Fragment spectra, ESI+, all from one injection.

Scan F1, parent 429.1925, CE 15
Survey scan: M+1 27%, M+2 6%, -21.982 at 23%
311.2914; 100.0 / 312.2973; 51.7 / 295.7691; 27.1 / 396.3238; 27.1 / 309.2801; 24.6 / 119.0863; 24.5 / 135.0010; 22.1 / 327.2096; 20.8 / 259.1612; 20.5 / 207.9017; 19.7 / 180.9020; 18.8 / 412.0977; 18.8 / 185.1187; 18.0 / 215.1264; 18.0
Small ions: 119.0863 C9H11+. Observed at 9.5 min.

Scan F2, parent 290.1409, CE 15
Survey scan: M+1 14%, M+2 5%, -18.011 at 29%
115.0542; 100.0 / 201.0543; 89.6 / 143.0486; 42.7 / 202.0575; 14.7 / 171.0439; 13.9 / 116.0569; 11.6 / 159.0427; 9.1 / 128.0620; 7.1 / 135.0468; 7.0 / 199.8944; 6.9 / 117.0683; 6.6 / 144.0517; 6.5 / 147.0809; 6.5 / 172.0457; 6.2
Tentative composition C16H20NO4+. This scan alone may not settle the call. Observed at 6.4 min.

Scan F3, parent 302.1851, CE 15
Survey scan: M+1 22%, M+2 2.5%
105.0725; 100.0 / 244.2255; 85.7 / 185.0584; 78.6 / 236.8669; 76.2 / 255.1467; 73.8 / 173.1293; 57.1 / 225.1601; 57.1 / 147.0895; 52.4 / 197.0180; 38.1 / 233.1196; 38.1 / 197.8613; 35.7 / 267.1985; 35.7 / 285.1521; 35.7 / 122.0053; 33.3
Composition C17H24N3O2+; not identified further. This scan alone may not settle the call. Much of the strong signal is not assigned to this ion. Observed at 8.1 min.

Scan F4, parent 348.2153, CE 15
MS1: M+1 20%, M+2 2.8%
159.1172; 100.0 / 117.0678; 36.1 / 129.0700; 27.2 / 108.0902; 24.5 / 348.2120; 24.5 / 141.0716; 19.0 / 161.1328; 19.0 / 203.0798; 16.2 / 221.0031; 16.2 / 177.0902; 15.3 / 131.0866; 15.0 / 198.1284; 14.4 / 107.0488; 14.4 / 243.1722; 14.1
Tentative composition C20H30NO4+. Observed at 6.7 min.

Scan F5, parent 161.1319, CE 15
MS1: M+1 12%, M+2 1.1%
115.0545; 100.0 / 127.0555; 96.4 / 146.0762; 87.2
Tentative composition C12H17+. Possibly formed in the source. Much of the strong signal is not assigned to this ion. Observed at 8.0 min.

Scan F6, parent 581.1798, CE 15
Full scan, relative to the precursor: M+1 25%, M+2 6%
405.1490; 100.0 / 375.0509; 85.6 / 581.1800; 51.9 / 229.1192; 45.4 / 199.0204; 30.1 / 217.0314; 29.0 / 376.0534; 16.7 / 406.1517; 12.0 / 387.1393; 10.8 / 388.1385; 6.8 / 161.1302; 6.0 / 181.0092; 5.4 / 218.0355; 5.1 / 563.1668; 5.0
Mass differences fit C6H8O6 to 405.1490. Ranked ion formulas (unconfirmed): C26H33N2O11S+, score 0.22. Observed at 7.1 min.

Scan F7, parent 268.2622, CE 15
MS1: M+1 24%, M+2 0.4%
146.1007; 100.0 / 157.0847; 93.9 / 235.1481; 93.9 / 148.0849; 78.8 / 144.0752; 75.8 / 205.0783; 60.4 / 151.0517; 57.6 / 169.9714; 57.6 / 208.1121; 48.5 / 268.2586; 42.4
Tentative composition C17H34NO+. Possibly formed in the source. Much of the strong signal is not assigned to this ion. Observed at 8.0 min.

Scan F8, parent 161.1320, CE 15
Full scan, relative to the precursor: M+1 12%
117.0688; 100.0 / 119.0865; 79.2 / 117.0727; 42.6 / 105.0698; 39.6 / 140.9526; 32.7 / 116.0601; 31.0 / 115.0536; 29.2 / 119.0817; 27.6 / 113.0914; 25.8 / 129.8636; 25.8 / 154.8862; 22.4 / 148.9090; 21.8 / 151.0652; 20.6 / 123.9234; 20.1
Mass differences fit C3H6 to 119.0865, C4H8 to 105.0698. Fragment formulas: 119.0865 C9H11+, 117.0688 C9H9+, 105.0698 C8H9+. Tentative composition C12H17+. Possibly formed in the source. Much of the strong signal is not assigned to this ion. Observed at 7.2 min.

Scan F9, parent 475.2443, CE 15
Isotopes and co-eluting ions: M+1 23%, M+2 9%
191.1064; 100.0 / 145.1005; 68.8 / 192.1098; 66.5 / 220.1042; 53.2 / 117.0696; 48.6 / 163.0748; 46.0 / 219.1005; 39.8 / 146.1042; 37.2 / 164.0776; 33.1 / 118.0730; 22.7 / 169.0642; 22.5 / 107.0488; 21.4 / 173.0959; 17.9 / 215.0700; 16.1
Ion C22H39N2O7S+, likely [M+H]+ of C22H38N2O7S; structure open. This scan alone may not settle the call. Observed at 6.3 min.
Ranked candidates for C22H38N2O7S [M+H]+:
- CCCCCC=CC(CC(=O)OC(CC(=O)[O-])C[N+](C)(C)C)SCC(NC(C)=O)C(=O)O (in silico) 12%
- something else 88%

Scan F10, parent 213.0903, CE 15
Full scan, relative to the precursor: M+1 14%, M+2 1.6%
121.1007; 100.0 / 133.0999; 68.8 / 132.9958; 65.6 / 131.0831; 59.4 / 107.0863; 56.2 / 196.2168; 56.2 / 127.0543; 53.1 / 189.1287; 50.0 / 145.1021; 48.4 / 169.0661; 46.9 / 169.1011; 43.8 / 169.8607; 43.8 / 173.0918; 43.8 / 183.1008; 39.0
Mass differences fit CO2 to 169.1011. Assigned ions: 169.1011 C13H13+, 169.0661 C12H9O+, 127.0543 C10H7+. Tentative composition C14H13O2+. Much of the strong signal is not assigned to this ion. Observed at 6.1 min.

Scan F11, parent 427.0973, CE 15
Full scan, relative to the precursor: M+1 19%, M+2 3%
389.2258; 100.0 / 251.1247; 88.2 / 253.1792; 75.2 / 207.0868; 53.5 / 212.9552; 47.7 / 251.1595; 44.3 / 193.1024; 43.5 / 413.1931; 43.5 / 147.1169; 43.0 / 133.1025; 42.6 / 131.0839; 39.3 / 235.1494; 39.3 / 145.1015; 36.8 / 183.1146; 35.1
Small ions: 147.1169 C11H15+, 145.1015 C11H13+, 133.1025 C10H13+. Observed at 6.1 min.

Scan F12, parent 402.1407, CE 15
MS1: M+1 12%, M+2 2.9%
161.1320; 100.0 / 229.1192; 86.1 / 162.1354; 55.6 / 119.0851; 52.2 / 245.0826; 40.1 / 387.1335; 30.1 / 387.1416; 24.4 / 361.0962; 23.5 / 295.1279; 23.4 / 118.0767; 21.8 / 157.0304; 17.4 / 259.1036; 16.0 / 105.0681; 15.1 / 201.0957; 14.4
Unknown. Observed at 7.2 min.

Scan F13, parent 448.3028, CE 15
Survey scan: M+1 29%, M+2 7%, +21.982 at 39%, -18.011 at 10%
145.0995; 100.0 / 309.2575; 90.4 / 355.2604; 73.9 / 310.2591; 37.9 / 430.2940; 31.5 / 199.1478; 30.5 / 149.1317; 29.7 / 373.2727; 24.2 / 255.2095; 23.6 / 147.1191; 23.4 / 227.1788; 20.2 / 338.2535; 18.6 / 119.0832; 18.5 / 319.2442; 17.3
Mass differences fit H2O to 430.2940, C2H5NO2 to 373.2727. Ion C26H42NO5+, likely [M+H]+ of C26H41NO5; structure open. Class: Steroids and steroid derivatives. Observed at 7.2 min.
Ranked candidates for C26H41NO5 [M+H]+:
- CC(CCC(=O)NCC(=O)O)C1CCC2C3CCC4CC(O)CCC4(C)C3CC(=O)C12C (in silico) 12%
- something else 88%

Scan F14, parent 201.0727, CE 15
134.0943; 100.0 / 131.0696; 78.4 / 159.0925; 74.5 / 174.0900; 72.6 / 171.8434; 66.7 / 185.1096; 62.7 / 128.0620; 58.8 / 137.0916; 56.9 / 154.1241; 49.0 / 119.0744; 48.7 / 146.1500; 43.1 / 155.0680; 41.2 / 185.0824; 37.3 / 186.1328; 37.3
Mass differences fit CH2O2 to 155.0680. The spectrum may be mixed. Observed at 10.8 min.

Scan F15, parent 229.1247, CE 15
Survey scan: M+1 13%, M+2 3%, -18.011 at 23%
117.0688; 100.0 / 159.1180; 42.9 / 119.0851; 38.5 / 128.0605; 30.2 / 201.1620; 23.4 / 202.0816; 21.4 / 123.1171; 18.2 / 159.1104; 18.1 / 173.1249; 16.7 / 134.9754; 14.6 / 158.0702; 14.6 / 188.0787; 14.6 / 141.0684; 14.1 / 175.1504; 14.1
Small ions: 159.1180 C12H15+, 123.1171 C9H15+. Ranked ion formulas (unconfirmed): C12H21O2S+, score 0.13. Observed at 6.9 min.

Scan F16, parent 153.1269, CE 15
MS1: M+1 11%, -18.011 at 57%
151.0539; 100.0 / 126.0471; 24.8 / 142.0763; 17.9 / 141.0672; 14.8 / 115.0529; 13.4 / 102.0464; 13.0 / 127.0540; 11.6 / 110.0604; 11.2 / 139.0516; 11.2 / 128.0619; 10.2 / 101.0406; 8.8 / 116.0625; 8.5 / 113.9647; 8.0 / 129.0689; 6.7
Tentative composition C10H17O+. This scan alone may not settle the call. Observed at 6.6 min.

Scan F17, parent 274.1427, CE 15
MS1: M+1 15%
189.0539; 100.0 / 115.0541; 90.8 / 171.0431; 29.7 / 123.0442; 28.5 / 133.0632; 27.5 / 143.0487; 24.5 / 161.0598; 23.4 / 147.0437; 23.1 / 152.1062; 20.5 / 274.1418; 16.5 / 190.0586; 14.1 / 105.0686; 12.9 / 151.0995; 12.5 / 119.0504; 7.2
Fragment formulas: 189.0539 C11H9O3+, 171.0431 C11H7O2+, 161.0598 C10H9O2+, 143.0487 C10H7O+, 123.0442 C7H7O2+, 115.0541 C9H7+. Tentatively O=C(C=CC=Cc1ccc(O)c(O)c1)N1CCCCC1 (C16H19NO3, [M+H]+). Observed at 6.4 min.
Ranked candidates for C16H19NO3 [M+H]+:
- O=C(C=CC=Cc1ccc(O)c(O)c1)N1CCCCC1 63%
- O=C(C=CC=Cc1cccc(O)c1O)N1CCCCC1 (in silico) 3%
- something else 34%

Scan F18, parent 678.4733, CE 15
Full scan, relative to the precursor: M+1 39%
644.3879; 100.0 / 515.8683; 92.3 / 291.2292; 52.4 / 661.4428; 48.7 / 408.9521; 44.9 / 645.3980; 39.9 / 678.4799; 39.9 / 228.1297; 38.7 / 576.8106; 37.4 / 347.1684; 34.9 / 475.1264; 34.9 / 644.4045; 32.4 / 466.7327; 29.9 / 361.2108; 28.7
Composition C35H68NO11+; not identified further. This scan alone may not settle the call. Much of the strong signal is not assigned to this ion. Observed at 9.1 min.

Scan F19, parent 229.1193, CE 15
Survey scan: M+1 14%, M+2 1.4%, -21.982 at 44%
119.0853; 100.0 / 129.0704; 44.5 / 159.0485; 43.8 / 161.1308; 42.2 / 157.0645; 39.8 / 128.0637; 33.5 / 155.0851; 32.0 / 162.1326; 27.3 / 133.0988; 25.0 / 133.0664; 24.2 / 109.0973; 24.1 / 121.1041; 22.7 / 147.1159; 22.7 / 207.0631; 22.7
Composition C13H18NaO2+; not identified further. Another ion of the same compound would help confirm this. Observed at 7.2 min.

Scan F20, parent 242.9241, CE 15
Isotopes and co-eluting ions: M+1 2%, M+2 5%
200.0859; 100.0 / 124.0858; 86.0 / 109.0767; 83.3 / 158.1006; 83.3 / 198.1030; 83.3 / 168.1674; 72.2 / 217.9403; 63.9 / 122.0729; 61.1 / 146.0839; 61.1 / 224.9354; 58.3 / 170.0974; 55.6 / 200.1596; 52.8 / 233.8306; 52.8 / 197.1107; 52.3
Unassigned. Observed at 10.6 min.

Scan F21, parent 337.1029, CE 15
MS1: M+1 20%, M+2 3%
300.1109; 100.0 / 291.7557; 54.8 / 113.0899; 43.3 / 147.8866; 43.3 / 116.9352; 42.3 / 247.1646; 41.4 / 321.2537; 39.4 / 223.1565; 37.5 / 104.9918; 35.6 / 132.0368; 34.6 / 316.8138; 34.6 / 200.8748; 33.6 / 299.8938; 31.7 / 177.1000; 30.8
No annotation. Observed at 8.1 min.

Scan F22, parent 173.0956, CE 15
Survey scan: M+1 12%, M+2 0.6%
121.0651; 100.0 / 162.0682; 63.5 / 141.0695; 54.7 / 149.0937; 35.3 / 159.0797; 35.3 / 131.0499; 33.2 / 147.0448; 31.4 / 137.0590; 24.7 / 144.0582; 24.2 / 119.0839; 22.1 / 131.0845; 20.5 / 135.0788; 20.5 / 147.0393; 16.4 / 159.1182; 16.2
Mass differences fit CH4O to 141.0695, C2H2O to 131.0845, C3H6 to 131.0499. Tentative composition C12H13O+. Observed at 6.6 min.

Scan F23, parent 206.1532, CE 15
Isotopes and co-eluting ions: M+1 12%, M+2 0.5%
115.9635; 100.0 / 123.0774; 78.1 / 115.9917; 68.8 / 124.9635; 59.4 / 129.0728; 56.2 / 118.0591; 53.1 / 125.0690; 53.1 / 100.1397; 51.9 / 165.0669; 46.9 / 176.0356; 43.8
Tentative composition C13H20NO+. This scan alone may not settle the call. Much of the strong signal is not assigned to this ion. Observed at 7.5 min.

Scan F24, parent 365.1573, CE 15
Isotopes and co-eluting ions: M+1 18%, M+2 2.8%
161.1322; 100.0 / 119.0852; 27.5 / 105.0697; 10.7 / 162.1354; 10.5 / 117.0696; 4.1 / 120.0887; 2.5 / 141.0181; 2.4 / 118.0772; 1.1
Fragment formulas: 161.1322 C12H17+, 119.0852 C9H11+. Ion C19H25O7+, likely [M+H]+ of C19H24O7; structure open. Observed at 7.1 min.
Ranked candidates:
- CC(C)Cc1ccc(C(C)C(=O)OCC(O)C2OC(=O)C(O)=C2O)cc1 as [M+H]+ 25%
- CC(C)Cc1ccc(C(C)C(=O)OC2OC(C(=O)O)C(O)C(O)C2O)cc1 as [M+H-H2O]+ 18%
- CC(C)Cc1ccc(C(C)C(=O)OC2C(=O)C(=O)OC2C(O)CO)cc1 as [M+H]+ 7%
- something else 50%

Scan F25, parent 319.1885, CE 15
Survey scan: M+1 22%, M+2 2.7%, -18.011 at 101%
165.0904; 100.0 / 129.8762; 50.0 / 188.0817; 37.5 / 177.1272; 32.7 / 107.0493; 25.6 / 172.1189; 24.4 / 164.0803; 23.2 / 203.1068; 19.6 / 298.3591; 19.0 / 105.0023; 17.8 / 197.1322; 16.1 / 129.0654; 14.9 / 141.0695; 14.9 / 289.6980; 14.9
Tentative composition C19H27O4+. Another ion of the same compound would help confirm this. Much of the strong signal is not assigned to this ion. Observed at 7.4 min.

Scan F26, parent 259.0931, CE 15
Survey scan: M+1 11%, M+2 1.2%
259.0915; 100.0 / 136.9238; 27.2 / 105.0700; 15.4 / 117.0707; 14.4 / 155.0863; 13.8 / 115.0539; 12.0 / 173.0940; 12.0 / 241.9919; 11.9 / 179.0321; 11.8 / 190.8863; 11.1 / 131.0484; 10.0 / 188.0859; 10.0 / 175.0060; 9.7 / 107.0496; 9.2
Mass differences fit C3H2O3 to 173.0940. Small ions: 117.0707 C9H9+, 105.0700 C8H9+. Observed at 6.3 min.

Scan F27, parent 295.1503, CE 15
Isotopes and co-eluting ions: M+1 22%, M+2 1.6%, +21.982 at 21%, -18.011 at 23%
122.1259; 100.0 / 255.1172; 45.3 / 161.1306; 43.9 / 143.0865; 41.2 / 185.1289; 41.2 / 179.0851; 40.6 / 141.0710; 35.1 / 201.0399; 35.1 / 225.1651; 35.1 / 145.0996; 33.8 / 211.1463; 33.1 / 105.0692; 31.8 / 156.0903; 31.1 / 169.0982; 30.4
Small ions: 143.0865 C11H11+, 141.0710 C11H9+. Observed at 6.8 min.

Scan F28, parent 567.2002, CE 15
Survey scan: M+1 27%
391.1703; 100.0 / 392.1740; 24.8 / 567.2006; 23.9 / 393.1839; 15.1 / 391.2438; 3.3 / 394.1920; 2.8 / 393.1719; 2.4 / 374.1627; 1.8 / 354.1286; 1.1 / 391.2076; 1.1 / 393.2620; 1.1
Mass differences fit C6H8O6 to 391.1703. Ion C25H36NaO13+, likely [M+Na]+ of C25H36O13; structure open. This scan alone may not settle the call. Observed at 6.8 min.

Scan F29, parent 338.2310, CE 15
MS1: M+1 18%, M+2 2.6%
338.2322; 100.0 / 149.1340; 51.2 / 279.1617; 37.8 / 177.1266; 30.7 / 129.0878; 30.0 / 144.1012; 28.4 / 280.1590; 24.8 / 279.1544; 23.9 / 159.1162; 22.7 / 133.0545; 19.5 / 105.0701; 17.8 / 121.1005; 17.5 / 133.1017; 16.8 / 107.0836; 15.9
Fragments: 279.1617 C16H23O4+, 149.1340 C11H17+. Tentative composition C19H32NO4+. Observed at 6.7 min.

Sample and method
MS platform: Waters SYNAPT G2-S
